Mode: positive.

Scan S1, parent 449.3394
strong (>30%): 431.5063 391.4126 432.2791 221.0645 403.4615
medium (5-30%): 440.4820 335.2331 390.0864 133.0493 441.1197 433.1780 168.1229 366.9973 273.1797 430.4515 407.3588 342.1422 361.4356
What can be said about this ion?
Best ion formula, uncertain: C26H45N2O4+. This scan alone may not settle the call. Some main peaks are unassigned, so the spectrum may be mixed. It comes off at 11.9 min.

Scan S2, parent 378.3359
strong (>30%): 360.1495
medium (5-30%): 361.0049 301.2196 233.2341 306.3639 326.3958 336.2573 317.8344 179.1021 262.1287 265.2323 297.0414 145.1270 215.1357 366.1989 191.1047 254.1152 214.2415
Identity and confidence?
Composition C22H45NNaO2+; not identified further. Another ion of the same compound would help confirm this. Some main peaks are unassigned, so the spectrum may be mixed. It comes off at 11.7 min.

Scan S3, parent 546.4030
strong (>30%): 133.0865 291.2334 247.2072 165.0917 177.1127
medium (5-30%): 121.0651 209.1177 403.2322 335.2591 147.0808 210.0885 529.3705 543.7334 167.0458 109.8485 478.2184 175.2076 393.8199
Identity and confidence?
[M+NH4]+ of C29H52O8; a weak lead is CCCCCCCCCc1ccc(OCCOCCOCCOCCOCCOCCOCCO)cc1 or something close to it. It comes off at 11.6 min.
Possible structures for C29H52O8 [M+NH4]+ (probability): 0.21 CCCCCCCCCc1ccc(OCCOCCOCCOCCOCCOCCOCCO)cc1 | 0.17 CCCCCCC(C)(C)c1ccc(OCCOCCOCCOCCOCCOCCOCCO)cc1 | 0.62 other
Peak assignments: m/z 291.2334 C19H31O2+ | m/z 247.2072 C17H27O+ | m/z 209.1177 C12H17O3+ | m/z 165.0917 C10H13O2+ | m/z 147.0808 C10H11O+ | m/z 121.0651 C8H9O+

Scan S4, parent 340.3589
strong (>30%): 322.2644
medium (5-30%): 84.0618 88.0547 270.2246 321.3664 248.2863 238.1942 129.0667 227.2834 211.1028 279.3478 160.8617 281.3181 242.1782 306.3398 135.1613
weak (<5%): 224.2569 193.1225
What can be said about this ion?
Best ion formula, uncertain: C22H46NO+. This scan alone may not settle the call. Some main peaks are unassigned, so the spectrum may be mixed. It comes off at 11.7 min.

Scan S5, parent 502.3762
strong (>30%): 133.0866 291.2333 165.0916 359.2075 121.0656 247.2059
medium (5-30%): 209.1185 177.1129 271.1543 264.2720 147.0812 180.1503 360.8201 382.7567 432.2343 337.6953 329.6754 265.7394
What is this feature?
[M+NH4]+ of C27H48O7; a weak lead is CCCCCCCCCc1ccc(OCCOCCOCCOCCOCCOCCO)cc1 or something close to it. Class: Benzene and substituted derivatives. It comes off at 11.7 min.
Possible structures for C27H48O7 [M+NH4]+ (probability): 0.37 CCCCCCCCCc1ccc(OCCOCCOCCOCCOCCOCCO)cc1 | 0.29 CCCCCCC(C)(C)c1ccc(OCCOCCOCCOCCOCCOCCO)cc1 | 0.04 CCC(C)CCC(CC)c1ccc(OCCOCCOCCOCCOCCOCCO)cc1 | 0.30 other
Peak assignments: m/z 359.2075 C18H31O7+ | m/z 209.1185 C12H17O3+ | m/z 165.0916 C10H13O2+ | m/z 147.0812 C10H11O+ | m/z 121.0656 C8H9O+

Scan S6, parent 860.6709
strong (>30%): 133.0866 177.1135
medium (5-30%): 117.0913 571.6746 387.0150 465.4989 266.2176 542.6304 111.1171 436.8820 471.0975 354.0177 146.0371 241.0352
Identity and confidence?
[M+NH4]+ of C44H90O14; a weak lead is CCCCCCCCCCCCCCCCCCOCCOCCOCCOCCOCCOCCOCCOCCOCCOCCOCCOCCOCCO or something close to it. Class: Organooxygen compounds. It comes off at 11.7 min.
Possible structures for C44H90O14 [M+NH4]+ (probability): 0.50 CCCCCCCCCCCCCCCCCCOCCOCCOCCOCCOCCOCCOCCOCCOCCOCCOCCOCCOCCO | 0.50 other
Peak assignments: m/z 241.0352 C10H9O7+ | m/z 177.1135 C8H17O4+ | m/z 133.0866 C6H13O3+ | m/z 117.0913 C6H13O2+ | m/z 111.1171 C8H15+

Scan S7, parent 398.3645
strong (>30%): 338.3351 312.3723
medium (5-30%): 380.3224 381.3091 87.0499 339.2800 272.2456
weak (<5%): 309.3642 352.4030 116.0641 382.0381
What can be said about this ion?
Best ion formula, uncertain: C24H48NO3+. This scan alone may not settle the call. Some main peaks are unassigned, so the spectrum may be mixed. It comes off at 11.8 min.

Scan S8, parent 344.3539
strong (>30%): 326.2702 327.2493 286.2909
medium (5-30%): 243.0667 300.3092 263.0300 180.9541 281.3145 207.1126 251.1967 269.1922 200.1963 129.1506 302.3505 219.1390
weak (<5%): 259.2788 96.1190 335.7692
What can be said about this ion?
Best ion formula, uncertain: C21H46NO2+. Some main peaks are unassigned, so the spectrum may be mixed. It comes off at 11.8 min.

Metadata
Source: Homo sapiens
Acquired on: LTQ Orbitrap Velos
Run details: material: cells; time: 48 h; treatment: viral protein NSP7 plasmid; strain: HEK293T
Title: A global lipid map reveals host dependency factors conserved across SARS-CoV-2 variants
